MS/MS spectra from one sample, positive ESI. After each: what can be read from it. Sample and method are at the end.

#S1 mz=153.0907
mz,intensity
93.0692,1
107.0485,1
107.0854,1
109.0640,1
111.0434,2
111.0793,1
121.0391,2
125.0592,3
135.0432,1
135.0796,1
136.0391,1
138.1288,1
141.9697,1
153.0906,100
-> Ion C9H13O2+, likely [M+H]+ of C9H12O2; structure open. RT = 1.2 min.
Peak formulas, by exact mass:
93.0692 = C7H9+ (C2H4O2 lost)
107.0485 = C7H7O+ (C2H6O lost)
107.0854 = C8H11+ (CH2O2 lost)
109.0640 = C7H9O+ (C2H4O lost)
111.0434 = C6H7O2+ (C3H6 lost)
111.0793 = C7H11O+ (C2H2O lost)
125.0592 = C7H9O2+ (C2H4 lost)
135.0796 = C9H11O+ (H2O lost)
153.0906 = C9H13O2+ (precursor)

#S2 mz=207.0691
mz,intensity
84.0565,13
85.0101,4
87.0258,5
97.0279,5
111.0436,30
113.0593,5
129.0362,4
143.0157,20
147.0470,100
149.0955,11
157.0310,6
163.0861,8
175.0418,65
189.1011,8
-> Losses from the precursor: CH4O to 175.0418, C2H4O2 to 147.0470. RT = 2.1 min

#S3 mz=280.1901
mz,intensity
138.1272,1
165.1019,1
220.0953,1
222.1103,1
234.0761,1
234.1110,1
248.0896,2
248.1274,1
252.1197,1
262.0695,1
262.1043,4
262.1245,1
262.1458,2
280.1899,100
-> Best ion formula, uncertain: C16H26NO3+. This spectrum alone may not be enough to confirm it. RT = 2.5 min

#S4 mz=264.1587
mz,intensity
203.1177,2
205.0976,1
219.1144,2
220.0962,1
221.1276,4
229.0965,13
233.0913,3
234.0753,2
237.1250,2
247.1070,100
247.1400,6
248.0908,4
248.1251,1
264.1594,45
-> Likely calcium adduct ion: CaC9H26N3O3+. RT = 2.5 min

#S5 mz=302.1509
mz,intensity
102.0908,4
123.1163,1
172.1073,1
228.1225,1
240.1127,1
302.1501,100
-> Small ions: 172.1073 C7H14N3O2+, 123.1163 C9H15+, 102.0908 C5H12NO+. Formula candidates: C14H25NO4P+ 0.37. RT = 2.6 min

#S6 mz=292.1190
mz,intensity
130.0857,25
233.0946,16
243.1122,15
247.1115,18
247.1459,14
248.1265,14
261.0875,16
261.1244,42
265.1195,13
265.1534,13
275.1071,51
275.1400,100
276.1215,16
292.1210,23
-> Small ions: 130.0857 C6H12NO2+. RT = 2.9 min

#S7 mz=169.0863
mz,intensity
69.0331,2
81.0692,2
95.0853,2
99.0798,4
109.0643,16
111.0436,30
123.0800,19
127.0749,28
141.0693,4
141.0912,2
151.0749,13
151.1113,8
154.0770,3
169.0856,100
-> Ion C9H13O3+, likely [M+H]+ of C9H12O3; structure open. RT = 3.3 min.
Peak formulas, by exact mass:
69.0331 = C4H5O+
81.0692 = C6H9+ (C3H4O3 lost)
95.0853 = C7H11+ (C2H2O3 lost)
99.0798 = C6H11O+ (C3H2O2 lost)
109.0643 = C7H9O+ (C2H4O2 lost)
111.0436 = C6H7O2+ (C3H6O lost)
123.0800 = C8H11O+ (CH2O2 lost)
127.0749 = C7H11O2+ (C2H2O lost)
141.0912 = C8H13O2+ (CO lost)
151.0749 = C9H11O2+ (H2O lost)
169.0856 = C9H13O3+ (precursor)
Possible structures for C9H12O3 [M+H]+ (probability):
3-methyl-2-(3-oxobutyl)-2H-furan-5-one, CC(=O)CCC1OC(=O)C=C1C: 11%
3,5-dimethyl-5-(2-oxopropyl)furan-2-one, CC(=O)CC1(C)C=C(C)C(=O)O1: 4%
8-oxaspiro[4.5]decane-7,9-dione, O=C1CC2(CCCC2)CC(=O)O1: 3%
not listed: 82%

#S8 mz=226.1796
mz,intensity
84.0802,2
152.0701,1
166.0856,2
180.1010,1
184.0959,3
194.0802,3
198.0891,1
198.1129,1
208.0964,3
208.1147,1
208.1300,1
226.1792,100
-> Best ion formula, uncertain: C13H24NO2+. This spectrum alone may not be enough to confirm it. RT = 3.3 min

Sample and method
MS platform: Q Exactive
Run type: standard
Project: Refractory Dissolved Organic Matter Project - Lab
